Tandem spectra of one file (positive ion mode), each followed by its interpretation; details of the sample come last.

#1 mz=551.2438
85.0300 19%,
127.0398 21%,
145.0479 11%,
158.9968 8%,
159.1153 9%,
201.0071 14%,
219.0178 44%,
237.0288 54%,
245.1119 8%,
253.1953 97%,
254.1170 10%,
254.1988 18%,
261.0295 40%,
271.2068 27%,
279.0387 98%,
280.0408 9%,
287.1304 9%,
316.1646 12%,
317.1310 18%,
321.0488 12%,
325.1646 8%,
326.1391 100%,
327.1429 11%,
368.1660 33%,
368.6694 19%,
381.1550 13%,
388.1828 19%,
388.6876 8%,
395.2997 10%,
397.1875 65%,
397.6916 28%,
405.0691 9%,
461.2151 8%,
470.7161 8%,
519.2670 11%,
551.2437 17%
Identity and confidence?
Low-mass fragments fit 127.0398 C6H7O3+. No formula scored well. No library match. tR 297 s.

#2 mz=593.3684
157.1016 5% [C12H13+],
253.1948 35% [C19H25+],
254.1978 7%,
271.2059 100% [C19H27O+],
272.2098 20%,
355.2635 17% [C24H35O2+],
356.2717 5%,
395.2983 7%,
413.3063 48% [C27H41O3+ loss of C6H12O6],
414.3099 15%,
431.3164 35% [C27H43O4+ loss of C6H10O5],
432.3206 8%
What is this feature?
[M+H]+ of C33H52O9; a weak lead is CC1C2C(CC3C4CC=C5CC(O)CCC5(C)C4CCC32C)OC12CCC(C)(COC1OC(CO)C(O)C(O)C1O)O2 or something close to it. Class: Steroids and steroid derivatives. Confidence 0.50. tR 294 s.

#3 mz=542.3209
86.0978 10%,
104.1085 6%,
146.9818 100% [C2H5NaO4P+],
147.9853 5%,
164.9934 5% [C2H7NaO5P+],
184.0729 9%,
240.1000 9%,
337.2052 5%,
337.2733 78%,
338.2776 20%,
339.2762 4%,
359.2541 7%,
473.1972 5%,
483.2475 73% [C23H41NaO7P+ loss of C3H9N],
484.2544 22%,
485.2574 5%,
539.8097 4%,
542.3217 35%
Which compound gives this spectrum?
Ion C26H50NNaO7P+, likely [M+Na]+ of C26H50NO7P; structure open. Class: Glycerophospholipids. Confidence 0.99. tR 404 s.

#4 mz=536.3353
104.1073 23% [C5H14NO+],
125.0006 8% [C2H6O4P+],
184.0735 100% [C5H15NO4P+],
185.0783 6%,
518.3297 7%,
536.3354 35% [C26H51NO8P+ precursor]
Which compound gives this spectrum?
Tentatively the lipid LPC 18:2;O (C26H50NO8P, [M+H]+). Confidence 0.94. tR 338 s.

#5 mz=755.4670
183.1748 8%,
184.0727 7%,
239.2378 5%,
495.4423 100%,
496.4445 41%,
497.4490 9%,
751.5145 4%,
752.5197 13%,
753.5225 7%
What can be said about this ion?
Tentative formulas, best first: C44H68O8P+ 0.10. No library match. tR 485 s.

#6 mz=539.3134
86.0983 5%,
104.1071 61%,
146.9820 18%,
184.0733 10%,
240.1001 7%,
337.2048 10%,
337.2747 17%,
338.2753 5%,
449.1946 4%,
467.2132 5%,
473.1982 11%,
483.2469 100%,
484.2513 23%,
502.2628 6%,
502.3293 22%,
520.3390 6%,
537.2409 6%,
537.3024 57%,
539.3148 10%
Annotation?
Tentative composition C27H49NaO7P+. Another ion of the same compound would help confirm this. tR 413 s.

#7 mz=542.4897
200.1648 64% [C11H22NO2+],
201.1683 8%,
326.3073 12% [C20H40NO2+],
327.3049 3%,
400.3902 3% [C23H50N3O2+ loss of C8H14O2],
542.4890 100% [C31H64N3O4+ precursor]
Annotation?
Tentative composition C31H64N3O4+. Confidence 0.58. tR 449 s.

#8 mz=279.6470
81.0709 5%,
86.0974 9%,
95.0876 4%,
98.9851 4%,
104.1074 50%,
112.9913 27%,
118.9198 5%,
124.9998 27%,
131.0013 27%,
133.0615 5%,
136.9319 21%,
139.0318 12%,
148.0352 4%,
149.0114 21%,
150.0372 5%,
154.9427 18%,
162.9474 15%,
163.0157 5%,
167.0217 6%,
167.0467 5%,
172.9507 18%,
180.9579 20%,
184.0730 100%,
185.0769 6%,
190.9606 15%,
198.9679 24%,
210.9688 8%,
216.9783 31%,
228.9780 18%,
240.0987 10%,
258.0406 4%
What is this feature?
Reads as inorganic or metal-containing ion. This scan alone may not settle the call. Confidence 0.77. tR 411 s.

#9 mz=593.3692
157.1027 5%,
253.1950 31% [C19H25+],
254.1980 7%,
271.2055 100% [C19H27O+],
272.2097 21%,
355.2630 15% [C24H35O2+],
395.2935 4% [C27H39O2+ loss of C6H14O7],
413.3052 46% [C27H41O3+ loss of C6H12O6],
414.3087 12%,
431.3157 34% [C27H43O4+ loss of C6H10O5],
432.3181 9%
What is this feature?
[M+H]+ of C33H52O9; a weak lead is CC1C2C(CC3C4CC=C5CC(O)CCC5(C)C4CCC32C)OC12CCC(C)(COC1OC(CO)C(O)C(O)C1O)O2 or something close to it. Class: Steroids and steroid derivatives. Confidence 0.50. tR 297 s.

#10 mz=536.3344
104.1084 18%,
125.0021 5%,
184.0736 100% [C5H15NO4P+],
185.0747 5%,
518.3238 34% [C26H49NO7P+ loss of H2O],
519.3260 14%
What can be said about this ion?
Ion C26H51NO8P+, likely [M+H]+ of C26H50NO8P; structure open. Class: Glycerophospholipids. Confidence 0.81. tR 348 s.

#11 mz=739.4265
129.0561 13%,
253.1966 20% [C19H25+],
271.2058 100% [C19H27O+],
272.2082 18%,
355.2664 11%,
356.2690 7%,
395.3016 4% [C20H43O7+],
411.2829 5%,
413.3045 78% [C27H41O3+],
414.3092 23%,
415.3138 5%,
431.3175 88% [C27H43O4+],
432.3171 35%,
433.3242 6%
Identity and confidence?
[M+H]+ of C39H62O13; a weak lead is CC1OC(OC2C(OC3CCC4(C)C(=CCC5C4CCC4(C)C5CC5OC6(CCC(CO)CO6)C(C)C54)C3)OC(CO)C(O)C2O)C(O)C(O)C1O or something close to it. Class: Steroids and steroid derivatives. Confidence 0.52. tR 294 s.

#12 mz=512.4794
113.0934 3%,
170.1540 82% [C10H20NO+],
171.1574 8%,
326.3058 11% [C20H40NO2+ loss of C10H22N2O],
400.3874 4%,
495.4605 4%,
512.4781 100% [C30H62N3O3+ precursor]
What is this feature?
Tentative composition C30H62N3O3+. Confidence 0.67. tR 451 s.

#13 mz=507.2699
115.0368 5% [C3H8NaO3+],
176.9935 44% [C3H7NaO5P+],
184.0708 4%,
195.0023 83% [C3H9NaO6P+],
196.0050 5%,
269.0427 15%,
308.9464 6%,
313.2743 99% [C19H37O3+ loss of C3H8NaO6P],
314.2768 16%,
364.9722 4%,
415.2227 17% [C19H37NaO6P+ loss of C3H8O3],
416.2274 5%,
433.2381 11% [C21H38O7P+ loss of CH7NaO2],
434.2375 4%,
449.1965 6%,
489.2582 7% [C22H43NaO8P+ loss of H2O],
507.2700 100% [C22H45NaO9P+ precursor]
Which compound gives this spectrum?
Probably LPG 16:0, C22H45O9P, as [M+Na]+. Confidence 0.83. tR 430 s.

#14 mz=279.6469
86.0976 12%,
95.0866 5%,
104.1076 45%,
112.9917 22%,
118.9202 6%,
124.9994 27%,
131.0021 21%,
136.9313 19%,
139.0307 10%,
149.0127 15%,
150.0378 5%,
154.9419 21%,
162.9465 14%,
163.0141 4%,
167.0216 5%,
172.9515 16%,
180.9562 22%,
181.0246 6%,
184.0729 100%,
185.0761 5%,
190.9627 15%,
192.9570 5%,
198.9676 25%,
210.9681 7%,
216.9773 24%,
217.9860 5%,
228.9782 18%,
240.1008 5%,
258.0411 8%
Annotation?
Reads as inorganic or metal-containing ion. This scan alone may not settle the call. Confidence 0.78. tR 410 s.

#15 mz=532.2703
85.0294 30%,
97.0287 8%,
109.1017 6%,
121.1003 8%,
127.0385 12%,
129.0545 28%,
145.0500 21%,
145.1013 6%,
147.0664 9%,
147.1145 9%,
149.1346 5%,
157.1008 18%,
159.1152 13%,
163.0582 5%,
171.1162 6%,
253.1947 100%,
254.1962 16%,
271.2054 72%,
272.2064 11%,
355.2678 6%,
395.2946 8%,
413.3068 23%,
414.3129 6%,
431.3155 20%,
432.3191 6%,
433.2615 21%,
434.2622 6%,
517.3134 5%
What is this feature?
Low-mass fragments fit 157.1008 C12H13+, 145.1013 C11H13+, 109.1017 C8H13+, 85.0294 C4H5O2+. No formula scored well. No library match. tR 297 s.

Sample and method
Source given for the study: food metagenome
Mass spectrometer: maXis
Preparation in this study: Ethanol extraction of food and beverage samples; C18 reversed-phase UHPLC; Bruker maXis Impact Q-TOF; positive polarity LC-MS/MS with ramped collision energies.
Extract: ethanol
Method: C18 RP-UHPLC, Bruker maXis Impact Q-TOF, positive mode LC-MS/MS
Material: food and beverage
Project: Global Foodomics dataset 3500
Tags: food
